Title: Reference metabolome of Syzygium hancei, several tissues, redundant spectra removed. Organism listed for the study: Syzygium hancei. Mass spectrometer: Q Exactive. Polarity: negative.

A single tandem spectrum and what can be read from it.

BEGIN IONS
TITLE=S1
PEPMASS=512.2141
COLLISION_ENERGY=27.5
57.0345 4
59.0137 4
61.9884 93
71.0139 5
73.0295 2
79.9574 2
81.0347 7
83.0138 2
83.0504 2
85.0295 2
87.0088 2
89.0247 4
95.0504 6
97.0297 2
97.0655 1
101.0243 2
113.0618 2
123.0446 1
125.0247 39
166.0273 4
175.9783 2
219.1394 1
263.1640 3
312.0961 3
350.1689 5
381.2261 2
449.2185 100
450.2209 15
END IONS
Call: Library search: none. Formula: undetermined. Small ions: 125.0247 C6H5O3-, 95.0504 C6H7O-, 81.0347 C5H5O-, 71.0139 C3H3O2-.
